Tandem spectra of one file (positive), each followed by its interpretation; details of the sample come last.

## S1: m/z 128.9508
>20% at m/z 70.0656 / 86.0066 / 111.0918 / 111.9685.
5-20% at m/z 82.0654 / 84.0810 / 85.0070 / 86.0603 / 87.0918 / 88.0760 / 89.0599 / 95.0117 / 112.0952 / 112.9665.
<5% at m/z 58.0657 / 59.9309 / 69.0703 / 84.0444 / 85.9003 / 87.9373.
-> No confident formula. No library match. Retention 10.7 min.

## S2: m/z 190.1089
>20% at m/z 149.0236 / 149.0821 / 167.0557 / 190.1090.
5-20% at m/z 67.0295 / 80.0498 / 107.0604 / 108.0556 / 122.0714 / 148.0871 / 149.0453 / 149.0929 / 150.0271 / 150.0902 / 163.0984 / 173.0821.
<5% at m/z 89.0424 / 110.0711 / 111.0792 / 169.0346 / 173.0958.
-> Tentative composition C9H12N5+. Retention 10.7 min.

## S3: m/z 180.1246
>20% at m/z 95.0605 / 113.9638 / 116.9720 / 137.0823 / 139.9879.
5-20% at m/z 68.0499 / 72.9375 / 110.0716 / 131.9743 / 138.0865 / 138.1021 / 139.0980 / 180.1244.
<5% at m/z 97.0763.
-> Composition C8H14N5+; not identified further. Retention 10.8 min.

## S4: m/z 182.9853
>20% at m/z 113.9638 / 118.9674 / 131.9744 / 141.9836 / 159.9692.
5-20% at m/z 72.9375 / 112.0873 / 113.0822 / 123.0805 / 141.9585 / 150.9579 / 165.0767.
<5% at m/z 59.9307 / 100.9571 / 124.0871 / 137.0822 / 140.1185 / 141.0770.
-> Reads as inorganic or metal-containing ion. Retention 10.8 min.

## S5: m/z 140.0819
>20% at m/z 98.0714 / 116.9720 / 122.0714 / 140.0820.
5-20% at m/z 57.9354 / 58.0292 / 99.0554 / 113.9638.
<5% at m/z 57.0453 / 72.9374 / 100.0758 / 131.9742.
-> Likely formula C6H9N3O ([M+H]+, ion C6H10N3O+). Retention 10.7 min.
Assigned peaks: 57.0453 C2H5N2+ (C4H5NO lost) | 58.0292 C2H4NO+ (C4H6N2 lost) | 98.0714 C4H8N3+ (C2H2O lost) | 99.0554 C4H7N2O+ (C2H3N lost) | 100.0758 C5H10NO+ (CN2 lost) | 122.0714 C6H8N3+ (H2O lost) | 140.0820 C6H10N3O+ precursor

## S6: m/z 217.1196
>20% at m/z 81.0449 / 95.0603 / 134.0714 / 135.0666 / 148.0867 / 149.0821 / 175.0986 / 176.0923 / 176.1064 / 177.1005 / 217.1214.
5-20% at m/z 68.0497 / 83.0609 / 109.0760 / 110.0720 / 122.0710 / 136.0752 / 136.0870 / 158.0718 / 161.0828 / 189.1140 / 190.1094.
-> Tentative composition C10H13N6+. Retention 10.9 min.
Assigned peaks: 68.0497 C4H6N+ | 81.0449 C4H5N2+ | 83.0609 C4H7N2+ | 95.0603 C5H7N2+ | 109.0760 C6H9N2+ | 110.0720 C5H8N3+ | 122.0710 C6H8N3+ (C4H5N3 lost) | 134.0714 C7H8N3+ (C3H5N3 lost) | 135.0666 C6H7N4+ (C4H6N2 lost) | 136.0870 C7H10N3+ (C3H3N3 lost) | 148.0867 C8H10N3+ (C2H3N3 lost) | 149.0821 C7H9N4+ (C3H4N2 lost) | 158.0718 C9H8N3+ (CH5N3 lost) | 161.0828 C8H9N4+ (C2H4N2 lost) | 175.0986 C9H11N4+ (CH2N2 lost) | 176.0923 C8H10N5+ (C2H3N lost) | 176.1064 C9H12N4+• | 190.1094 C9H12N5+ (HCN lost) | 217.1214 C10H13N6+ precursor

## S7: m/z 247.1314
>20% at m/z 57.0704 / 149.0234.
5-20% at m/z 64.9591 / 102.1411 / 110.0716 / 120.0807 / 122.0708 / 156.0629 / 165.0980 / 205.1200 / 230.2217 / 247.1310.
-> Mass differences fit C2H2O to 205.1200. Small ions: 110.0716 C5H8N3+, 57.0704 C4H9+. No confident formula. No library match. Retention 10.8 min.

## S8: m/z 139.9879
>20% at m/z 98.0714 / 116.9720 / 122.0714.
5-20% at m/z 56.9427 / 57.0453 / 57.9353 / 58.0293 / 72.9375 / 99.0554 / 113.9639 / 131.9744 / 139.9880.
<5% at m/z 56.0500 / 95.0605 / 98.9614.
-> Reads as inorganic or metal-containing ion. This scan alone may not settle the call. Retention 10.7 min.

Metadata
Instrument: Q Exactive
Run type: blank
Data set: Cheese culture extracts 20190516
Repository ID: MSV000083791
